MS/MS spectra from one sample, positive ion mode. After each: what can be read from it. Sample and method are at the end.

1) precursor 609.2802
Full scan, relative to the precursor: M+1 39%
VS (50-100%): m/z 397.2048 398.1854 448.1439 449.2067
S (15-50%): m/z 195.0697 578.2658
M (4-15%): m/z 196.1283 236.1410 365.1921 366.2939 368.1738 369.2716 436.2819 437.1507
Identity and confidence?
Tentatively Reserpine, COC(=O)C1C2CC3c4[nH]c5cc(OC)ccc5c4CCN3CC2CC(OC(=O)c2cc(OC)c(OC)c(OC)c2)C1OC (C33H40N2O9, [M+H]+). Elutes at 33.6 min. Energy setting: 35.
Chance of each structure for C33H40N2O9 [M+H]+: 0.56 Reserpine, COC(=O)C1C2CC3c4[nH]c5cc(OC)ccc5c4CCN3CC2CC(OC(=O)c2cc(OC)c(OC)c(OC)c2)C1OC | 0.44 something else

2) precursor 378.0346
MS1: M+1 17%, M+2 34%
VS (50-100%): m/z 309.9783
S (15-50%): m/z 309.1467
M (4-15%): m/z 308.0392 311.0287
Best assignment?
Likely inorganic or metal-containing ion. This scan alone may not settle the call. Elutes at 33.6 min. Energy setting: 35.

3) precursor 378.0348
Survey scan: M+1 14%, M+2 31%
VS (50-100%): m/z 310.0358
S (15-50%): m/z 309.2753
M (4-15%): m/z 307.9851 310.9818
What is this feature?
Likely inorganic or metal-containing ion. This scan alone may not settle the call. Elutes at 33.7 min. Energy setting: 35.

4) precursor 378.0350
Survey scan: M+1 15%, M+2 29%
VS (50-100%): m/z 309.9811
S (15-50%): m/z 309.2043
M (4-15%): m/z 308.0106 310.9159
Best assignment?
Likely inorganic or metal-containing ion. Elutes at 33.7 min. Energy setting: 35.

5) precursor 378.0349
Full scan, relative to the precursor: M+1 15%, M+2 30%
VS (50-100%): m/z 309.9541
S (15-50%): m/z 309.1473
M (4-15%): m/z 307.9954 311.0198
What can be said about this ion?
Likely inorganic or metal-containing ion. This scan alone may not settle the call. Elutes at 33.7 min. Energy setting: 35.

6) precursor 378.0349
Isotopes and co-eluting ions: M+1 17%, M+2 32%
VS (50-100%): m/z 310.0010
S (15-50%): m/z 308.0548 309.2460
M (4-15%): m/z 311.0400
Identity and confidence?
Likely inorganic or metal-containing ion. This scan alone may not settle the call. Elutes at 33.8 min. Energy setting: 35.

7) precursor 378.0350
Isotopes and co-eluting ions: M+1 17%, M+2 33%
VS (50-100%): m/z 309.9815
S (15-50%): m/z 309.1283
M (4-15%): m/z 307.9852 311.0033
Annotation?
Likely inorganic or metal-containing ion. Elutes at 33.8 min. Energy setting: 35.

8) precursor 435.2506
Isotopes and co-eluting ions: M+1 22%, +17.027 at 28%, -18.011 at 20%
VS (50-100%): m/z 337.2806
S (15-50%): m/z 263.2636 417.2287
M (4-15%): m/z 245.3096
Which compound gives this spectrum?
Tentative composition C21H40O7P+. This scan alone may not settle the call. Some main peaks are unassigned, so the spectrum may be mixed. Elutes at 33.8 min. Energy setting: 35.

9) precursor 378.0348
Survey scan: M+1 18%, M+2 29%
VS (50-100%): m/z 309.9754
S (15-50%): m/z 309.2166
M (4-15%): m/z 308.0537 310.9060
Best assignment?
Likely inorganic or metal-containing ion. This scan alone may not settle the call. Elutes at 33.8 min. Energy setting: 35.

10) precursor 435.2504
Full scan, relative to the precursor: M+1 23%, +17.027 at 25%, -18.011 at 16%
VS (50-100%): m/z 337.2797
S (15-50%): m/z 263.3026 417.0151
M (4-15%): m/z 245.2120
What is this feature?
Tentative composition C21H40O7P+. This scan alone may not settle the call. Some main peaks are unassigned, so the spectrum may be mixed. Elutes at 33.9 min. Energy setting: 35.

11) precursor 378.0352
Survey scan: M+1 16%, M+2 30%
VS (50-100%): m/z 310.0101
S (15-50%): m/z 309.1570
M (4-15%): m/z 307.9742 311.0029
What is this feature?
Likely inorganic or metal-containing ion. This scan alone may not settle the call. Elutes at 33.9 min. Energy setting: 35.

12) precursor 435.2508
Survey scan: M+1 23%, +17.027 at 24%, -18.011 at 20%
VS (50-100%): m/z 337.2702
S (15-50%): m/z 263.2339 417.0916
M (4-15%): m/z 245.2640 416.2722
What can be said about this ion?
Tentative composition C21H40O7P+. Some main peaks are unassigned, so the spectrum may be mixed. Elutes at 33.9 min. Energy setting: 35.

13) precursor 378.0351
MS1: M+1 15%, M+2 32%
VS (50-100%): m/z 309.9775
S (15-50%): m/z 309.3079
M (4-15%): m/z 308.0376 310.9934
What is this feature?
Likely inorganic or metal-containing ion. This scan alone may not settle the call. Elutes at 33.9 min. Energy setting: 35.

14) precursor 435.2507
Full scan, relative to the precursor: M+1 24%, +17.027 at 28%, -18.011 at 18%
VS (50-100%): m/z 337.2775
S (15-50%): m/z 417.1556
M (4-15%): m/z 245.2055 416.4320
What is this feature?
Tentative composition C21H40O7P+. This scan alone may not settle the call. Some main peaks are unassigned, so the spectrum may be mixed. Elutes at 33.9 min. Energy setting: 35.

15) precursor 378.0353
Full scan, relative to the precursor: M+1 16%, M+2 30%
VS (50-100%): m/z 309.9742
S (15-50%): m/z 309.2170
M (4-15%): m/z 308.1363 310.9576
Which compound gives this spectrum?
Likely inorganic or metal-containing ion. Elutes at 33.9 min. Energy setting: 35.

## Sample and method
Listed for the study as a whole: Jatropha curcas, blank sample
MS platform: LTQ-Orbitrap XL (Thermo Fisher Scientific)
Sample metadata: organism: Jatropha curcas; tissue: fruit; isolate: KDRI2022_SE15_JC0004; dev stage: stage 4
Project: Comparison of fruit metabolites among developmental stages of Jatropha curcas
